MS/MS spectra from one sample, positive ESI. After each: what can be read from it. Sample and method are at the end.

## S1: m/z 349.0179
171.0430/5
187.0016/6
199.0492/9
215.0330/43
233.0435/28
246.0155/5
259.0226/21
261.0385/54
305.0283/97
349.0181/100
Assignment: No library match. Candidate ion formulas, none certain: C9H10N4O9P+ (score 0.27, explains 89%). Precursor loses CO2 to 305.0283. RT = 2.2 min

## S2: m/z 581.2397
253.0762/15
283.0898/4
295.0858/100 "C20H11N2O+"
537.2239/16 "C32H31N3O5+•"
Assignment: Ion formula probably C33H33N4O6+. Class: Tetrapyrroles and derivatives. This scan alone may not settle the call. RT = 2.4 min

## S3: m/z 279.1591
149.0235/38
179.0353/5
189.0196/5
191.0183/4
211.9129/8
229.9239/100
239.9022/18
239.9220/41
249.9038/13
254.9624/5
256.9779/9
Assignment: Ion formula probably C16H23O4+. Much of the strong signal is not assigned to this ion. RT = 2.0 min

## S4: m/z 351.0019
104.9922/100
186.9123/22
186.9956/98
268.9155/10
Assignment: Reads as salt cluster ion (C8H12O8Na5+). RT = 2.7 min

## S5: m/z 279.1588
132.0655/4
149.0234/100 "C8H5O3+"
Assignment: Likely formula C16H22O4 ([M+H]+, ion C16H23O4+). This scan alone may not settle the call. RT = 2.4 min.
Chance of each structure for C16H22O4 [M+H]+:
- Dibutyl phthalate, CCCCOC(=O)c1ccccc1C(=O)OCCCC, p=25%
- Diisobutyl phthalate, CC(C)COC(=O)c1ccccc1C(=O)OCC(C)C, p=7%
- Octyl hydrogen phthalate, CCCCCCCCOC(=O)c1ccccc1C(=O)O, p=6%
- something else, p=62%

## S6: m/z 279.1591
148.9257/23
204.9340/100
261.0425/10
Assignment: Ion formula probably C16H23O4+. This scan alone may not settle the call. Much of the strong signal is not assigned to this ion. RT = 1.7 min

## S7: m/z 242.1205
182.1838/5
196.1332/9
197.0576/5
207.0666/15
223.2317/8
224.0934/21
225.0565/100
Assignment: Ion formula probably C12H20NO2S+. This scan alone may not settle the call. Much of the strong signal is not assigned to this ion. RT = 2.4 min

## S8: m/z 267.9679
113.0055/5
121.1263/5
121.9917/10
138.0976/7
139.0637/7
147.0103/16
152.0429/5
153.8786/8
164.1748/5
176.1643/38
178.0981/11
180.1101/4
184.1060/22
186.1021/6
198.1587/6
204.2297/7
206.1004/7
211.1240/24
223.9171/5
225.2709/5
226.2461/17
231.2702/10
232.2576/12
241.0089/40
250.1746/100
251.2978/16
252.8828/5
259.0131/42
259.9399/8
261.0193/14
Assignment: Likely inorganic or metal-containing ion. This scan alone may not settle the call. RT = 1.5 min

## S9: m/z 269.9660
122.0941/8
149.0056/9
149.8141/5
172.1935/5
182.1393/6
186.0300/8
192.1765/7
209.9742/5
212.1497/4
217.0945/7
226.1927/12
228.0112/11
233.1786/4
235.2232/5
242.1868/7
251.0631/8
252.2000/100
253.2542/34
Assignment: Likely inorganic or metal-containing ion. This scan alone may not settle the call. RT = 2.1 min

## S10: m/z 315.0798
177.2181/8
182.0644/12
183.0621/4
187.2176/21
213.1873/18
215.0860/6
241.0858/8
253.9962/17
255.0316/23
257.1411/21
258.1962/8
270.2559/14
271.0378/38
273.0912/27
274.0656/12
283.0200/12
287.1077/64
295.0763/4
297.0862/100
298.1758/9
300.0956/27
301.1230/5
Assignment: Ion formula C10H16N2NaO8+; adduct and structure open. This ion alone may not settle the call. Much of the strong signal is not assigned to this ion. RT = 2.3 min

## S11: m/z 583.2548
295.0802/4
296.0696/8
297.1023/100 "C20H13N2O+"
298.1350/4
299.2010/21 "C20H27O2+"
539.2648/8 "C32H35N4O4+ (CO2 lost)"
565.2155/11
566.2822/16
Assignment: Ion formula probably C33H35N4O6+. RT = 2.5 min

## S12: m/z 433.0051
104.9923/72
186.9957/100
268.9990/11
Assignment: Reads as salt cluster ion (C10H15O10Na6+). RT = 2.6 min

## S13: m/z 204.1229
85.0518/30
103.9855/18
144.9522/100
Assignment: Ion formula C9H18NO4+; adduct and structure open. Much of the strong signal is not assigned to this ion. RT = 2.4 min

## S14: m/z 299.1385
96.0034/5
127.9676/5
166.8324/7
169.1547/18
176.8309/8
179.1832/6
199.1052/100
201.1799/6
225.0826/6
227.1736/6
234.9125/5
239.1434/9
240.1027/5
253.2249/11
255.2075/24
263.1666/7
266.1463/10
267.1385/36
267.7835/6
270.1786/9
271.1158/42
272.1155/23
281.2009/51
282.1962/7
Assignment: Ion formula probably C17H19N2O3+. This scan alone may not settle the call. Much of the strong signal is not assigned to this ion. RT = 2.3 min

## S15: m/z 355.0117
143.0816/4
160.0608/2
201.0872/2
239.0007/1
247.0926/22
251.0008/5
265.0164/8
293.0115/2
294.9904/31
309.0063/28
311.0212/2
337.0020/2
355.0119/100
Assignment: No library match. No confident formula. Precursor loses CH2O2 to 309.0063, C2H4O2 to 294.9904. By mass alone: 143.0816 C6H11N2O2+. RT = 2.1 min

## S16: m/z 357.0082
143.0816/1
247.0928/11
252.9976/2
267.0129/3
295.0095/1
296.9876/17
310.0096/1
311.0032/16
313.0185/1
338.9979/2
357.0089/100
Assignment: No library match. No confident formula. Precursor loses CH2O2 to 311.0032, C2H4O2 to 296.9876. By mass alone: 143.0816 C6H11N2O2+. RT = 2.2 min

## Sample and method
Source: Homo sapiens
Instrument: LTQ Velos ETD
Sample: clinical group: undiagnosed disease network participant (proband or relative); method: LC-MS/MS lipidomics positive mode; material: blood plasma
Project: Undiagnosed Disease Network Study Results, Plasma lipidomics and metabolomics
